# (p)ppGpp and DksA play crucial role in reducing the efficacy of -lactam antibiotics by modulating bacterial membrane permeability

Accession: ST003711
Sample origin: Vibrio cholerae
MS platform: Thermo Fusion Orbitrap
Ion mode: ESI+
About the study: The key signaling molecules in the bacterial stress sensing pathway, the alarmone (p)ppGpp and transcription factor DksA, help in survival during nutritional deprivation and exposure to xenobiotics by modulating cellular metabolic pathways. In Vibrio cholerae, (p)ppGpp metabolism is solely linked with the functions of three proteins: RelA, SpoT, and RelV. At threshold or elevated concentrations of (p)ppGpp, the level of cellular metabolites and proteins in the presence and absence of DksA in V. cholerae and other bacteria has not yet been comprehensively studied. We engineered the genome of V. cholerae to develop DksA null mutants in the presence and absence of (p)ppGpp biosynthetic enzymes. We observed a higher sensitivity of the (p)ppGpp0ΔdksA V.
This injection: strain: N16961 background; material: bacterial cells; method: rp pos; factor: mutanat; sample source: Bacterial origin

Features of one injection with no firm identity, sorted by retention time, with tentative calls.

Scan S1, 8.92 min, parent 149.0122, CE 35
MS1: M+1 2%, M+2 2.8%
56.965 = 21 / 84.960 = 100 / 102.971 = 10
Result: Reads as calcium adduct ion (CaC3H9O4+).

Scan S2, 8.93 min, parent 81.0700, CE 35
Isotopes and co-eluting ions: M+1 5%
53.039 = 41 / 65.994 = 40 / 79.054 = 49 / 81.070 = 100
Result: The ion is C6H9+. This scan alone may not settle the call.

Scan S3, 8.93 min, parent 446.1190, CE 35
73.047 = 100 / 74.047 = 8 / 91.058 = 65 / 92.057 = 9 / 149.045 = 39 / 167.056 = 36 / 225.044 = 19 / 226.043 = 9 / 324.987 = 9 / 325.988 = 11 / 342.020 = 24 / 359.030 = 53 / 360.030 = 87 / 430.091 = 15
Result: Likely siloxane background ion.

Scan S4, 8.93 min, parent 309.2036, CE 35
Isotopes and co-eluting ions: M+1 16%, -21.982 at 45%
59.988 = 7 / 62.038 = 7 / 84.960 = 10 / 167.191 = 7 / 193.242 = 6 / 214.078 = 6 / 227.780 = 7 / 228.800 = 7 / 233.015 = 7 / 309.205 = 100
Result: Ion formula probably C16H30NaO4+. This scan alone may not settle the call.

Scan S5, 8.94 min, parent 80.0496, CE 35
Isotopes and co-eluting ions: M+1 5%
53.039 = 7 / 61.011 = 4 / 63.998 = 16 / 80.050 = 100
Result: Ion formula probably C5H6N+.

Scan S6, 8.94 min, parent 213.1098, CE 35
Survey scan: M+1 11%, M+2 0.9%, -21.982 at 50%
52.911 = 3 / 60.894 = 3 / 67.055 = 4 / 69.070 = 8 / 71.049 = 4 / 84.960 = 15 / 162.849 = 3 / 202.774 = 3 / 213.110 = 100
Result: The ion is C9H18NaO4+. This ion alone may not settle the call.

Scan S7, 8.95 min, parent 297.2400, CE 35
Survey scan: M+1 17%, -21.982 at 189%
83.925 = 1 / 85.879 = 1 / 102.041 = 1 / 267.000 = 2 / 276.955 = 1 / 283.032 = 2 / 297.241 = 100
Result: The ion is C16H34NaO3+. This ion alone may not settle the call.

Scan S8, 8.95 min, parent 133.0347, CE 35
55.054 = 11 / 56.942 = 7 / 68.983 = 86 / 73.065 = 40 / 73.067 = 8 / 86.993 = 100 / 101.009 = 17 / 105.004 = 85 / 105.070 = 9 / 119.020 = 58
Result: Reads as magnesium adduct ion (MgC3H9O4+). The spectrum may be mixed.

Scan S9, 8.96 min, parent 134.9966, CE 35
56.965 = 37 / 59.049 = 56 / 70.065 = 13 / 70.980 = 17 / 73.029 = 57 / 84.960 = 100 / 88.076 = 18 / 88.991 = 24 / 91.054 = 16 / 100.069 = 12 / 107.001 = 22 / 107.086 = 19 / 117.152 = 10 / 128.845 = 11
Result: Likely metal adduct ion. The spectrum may be mixed.

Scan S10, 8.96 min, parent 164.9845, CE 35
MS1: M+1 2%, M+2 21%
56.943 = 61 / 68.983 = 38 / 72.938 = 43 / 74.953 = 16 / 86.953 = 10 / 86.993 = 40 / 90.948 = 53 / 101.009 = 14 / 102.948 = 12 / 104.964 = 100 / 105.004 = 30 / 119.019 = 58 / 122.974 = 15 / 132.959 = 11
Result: Likely inorganic or metal-containing ion.

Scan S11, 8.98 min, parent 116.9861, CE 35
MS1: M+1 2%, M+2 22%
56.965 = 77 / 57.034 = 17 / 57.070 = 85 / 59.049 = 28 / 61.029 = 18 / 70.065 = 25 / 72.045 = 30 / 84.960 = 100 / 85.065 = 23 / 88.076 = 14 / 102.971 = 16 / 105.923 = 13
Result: Likely inorganic or metal-containing ion. This scan alone may not settle the call.

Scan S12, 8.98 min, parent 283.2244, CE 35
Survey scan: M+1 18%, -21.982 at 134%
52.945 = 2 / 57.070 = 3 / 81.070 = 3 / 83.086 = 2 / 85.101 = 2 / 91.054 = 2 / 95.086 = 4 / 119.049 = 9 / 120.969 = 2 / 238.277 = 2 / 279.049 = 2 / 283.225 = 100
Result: The ion is C15H32NaO3+. This ion alone may not settle the call.

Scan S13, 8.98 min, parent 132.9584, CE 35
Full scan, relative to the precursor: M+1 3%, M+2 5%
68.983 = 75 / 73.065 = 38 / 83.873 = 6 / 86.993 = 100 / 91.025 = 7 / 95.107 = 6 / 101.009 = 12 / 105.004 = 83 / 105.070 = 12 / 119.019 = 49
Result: No annotation.

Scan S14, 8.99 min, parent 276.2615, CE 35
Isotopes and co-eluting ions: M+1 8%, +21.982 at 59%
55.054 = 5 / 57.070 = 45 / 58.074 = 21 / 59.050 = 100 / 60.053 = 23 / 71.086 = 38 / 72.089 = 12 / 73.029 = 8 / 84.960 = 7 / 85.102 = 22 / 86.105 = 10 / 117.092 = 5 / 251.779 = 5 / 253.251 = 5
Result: Ion C16H35O3+, likely [M+H]+ of C16H34O3; structure open. What was isolated is the M+1 isotope of that ion.

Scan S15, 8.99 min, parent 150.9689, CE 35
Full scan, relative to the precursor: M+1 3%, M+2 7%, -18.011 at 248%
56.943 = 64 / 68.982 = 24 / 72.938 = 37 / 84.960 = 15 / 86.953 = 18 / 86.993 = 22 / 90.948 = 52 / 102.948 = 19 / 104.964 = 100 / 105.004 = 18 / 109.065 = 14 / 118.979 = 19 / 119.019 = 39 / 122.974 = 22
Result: Likely inorganic or metal-containing ion.

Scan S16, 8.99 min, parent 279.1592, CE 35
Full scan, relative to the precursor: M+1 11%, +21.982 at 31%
57.070 = 10 = C4H9+ / 121.029 = 4 / 149.024 = 100 = C8H5O3+ / 219.057 = 4
Result: Likely Dibutyl phthalate, CCCCOC(=O)c1ccccc1C(=O)OCCCC or a close isomer (C16H22O4, [M+H]+). Likely class: Benzene and substituted derivatives.
Ranked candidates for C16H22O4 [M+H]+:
- Dibutyl phthalate, CCCCOC(=O)c1ccccc1C(=O)OCCCC, p=82%
- Diisobutyl phthalate, CC(C)COC(=O)c1ccccc1C(=O)OCC(C)C, p=6%
- not listed, p=12%

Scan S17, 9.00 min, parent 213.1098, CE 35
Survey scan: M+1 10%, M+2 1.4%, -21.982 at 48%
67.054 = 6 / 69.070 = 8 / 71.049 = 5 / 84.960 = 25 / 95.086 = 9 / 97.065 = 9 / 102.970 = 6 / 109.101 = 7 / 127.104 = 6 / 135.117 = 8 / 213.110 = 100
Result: The ion is C9H18NaO4+. This ion alone may not settle the call.

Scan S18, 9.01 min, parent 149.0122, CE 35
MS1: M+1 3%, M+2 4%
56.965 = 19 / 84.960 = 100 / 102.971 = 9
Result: Reads as calcium adduct ion (CaC3H9O4+).

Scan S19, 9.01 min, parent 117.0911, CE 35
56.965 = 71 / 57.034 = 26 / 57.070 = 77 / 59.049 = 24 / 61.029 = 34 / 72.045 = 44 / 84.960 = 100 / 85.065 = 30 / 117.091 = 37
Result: Ion C6H13O2+, likely [M+H]+ of C6H12O2; structure open. The spectrum may be mixed.

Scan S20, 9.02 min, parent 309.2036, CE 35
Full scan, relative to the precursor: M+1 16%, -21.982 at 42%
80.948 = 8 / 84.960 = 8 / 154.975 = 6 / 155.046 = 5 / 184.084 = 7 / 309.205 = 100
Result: Ion formula probably C16H30NaO4+. This scan alone may not settle the call.

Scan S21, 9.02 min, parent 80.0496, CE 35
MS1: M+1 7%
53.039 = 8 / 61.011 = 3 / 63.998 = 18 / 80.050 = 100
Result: Ion formula probably C5H6N+.

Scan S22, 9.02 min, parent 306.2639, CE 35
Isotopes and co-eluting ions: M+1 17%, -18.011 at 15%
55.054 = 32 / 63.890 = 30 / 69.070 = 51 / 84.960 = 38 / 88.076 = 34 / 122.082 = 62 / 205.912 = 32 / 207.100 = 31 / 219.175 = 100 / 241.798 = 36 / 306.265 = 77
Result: Ion formula probably C16H36NO4+. This ion alone may not settle the call. Much of the strong signal is not assigned to this ion.

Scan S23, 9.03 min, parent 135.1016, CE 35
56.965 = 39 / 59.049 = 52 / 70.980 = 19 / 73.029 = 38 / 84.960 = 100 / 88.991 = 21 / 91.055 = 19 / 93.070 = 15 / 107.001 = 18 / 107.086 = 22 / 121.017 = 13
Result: Ion formula probably C6H15O3+. Much of the strong signal is not assigned to this ion. The spectrum may be mixed.

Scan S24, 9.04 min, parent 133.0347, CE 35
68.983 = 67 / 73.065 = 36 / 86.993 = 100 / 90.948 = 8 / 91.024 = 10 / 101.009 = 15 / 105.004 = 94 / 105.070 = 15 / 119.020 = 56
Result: Reads as magnesium adduct ion (MgC3H9O4+). The spectrum may be mixed.

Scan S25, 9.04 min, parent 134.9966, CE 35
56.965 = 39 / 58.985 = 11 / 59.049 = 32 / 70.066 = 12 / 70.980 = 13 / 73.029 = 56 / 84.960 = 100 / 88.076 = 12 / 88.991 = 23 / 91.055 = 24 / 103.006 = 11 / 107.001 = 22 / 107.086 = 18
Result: Likely metal adduct ion. The spectrum may be mixed.

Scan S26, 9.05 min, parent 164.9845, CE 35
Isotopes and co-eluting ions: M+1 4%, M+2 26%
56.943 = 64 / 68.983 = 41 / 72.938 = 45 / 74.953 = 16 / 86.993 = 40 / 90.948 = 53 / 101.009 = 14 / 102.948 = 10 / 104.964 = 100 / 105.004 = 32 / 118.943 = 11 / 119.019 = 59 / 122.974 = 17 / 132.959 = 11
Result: Likely inorganic or metal-containing ion.

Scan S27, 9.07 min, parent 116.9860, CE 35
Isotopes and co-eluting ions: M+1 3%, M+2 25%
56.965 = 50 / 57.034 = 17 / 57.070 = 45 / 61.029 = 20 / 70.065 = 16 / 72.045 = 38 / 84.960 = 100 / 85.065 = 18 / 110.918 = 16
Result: Likely inorganic or metal-containing ion. This scan alone may not settle the call.

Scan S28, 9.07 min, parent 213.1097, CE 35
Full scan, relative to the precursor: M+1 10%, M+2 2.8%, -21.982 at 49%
55.055 = 8 = C4H7+ / 57.070 = 6 = C4H9+ / 63.995 = 5 / 69.070 = 6 = C5H9+ / 79.055 = 6 = C6H7+ / 81.070 = 10 = C6H9+ / 83.086 = 8 = C6H11+ / 84.960 = 23 / 86.880 = 5 / 97.102 = 6 = C7H13+ / 170.207 = 5 / 177.894 = 5 / 201.131 = 5 / 213.110 = 100 = C9H18NaO4+ (precursor)
Result: Ion C9H18NaO4+, likely [M+Na]+ of C9H18O4; structure open. This ion alone may not settle the call.

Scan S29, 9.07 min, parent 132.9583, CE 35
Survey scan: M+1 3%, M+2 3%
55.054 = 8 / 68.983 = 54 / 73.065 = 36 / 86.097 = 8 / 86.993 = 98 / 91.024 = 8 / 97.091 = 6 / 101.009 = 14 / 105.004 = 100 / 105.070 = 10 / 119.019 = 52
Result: No annotation.
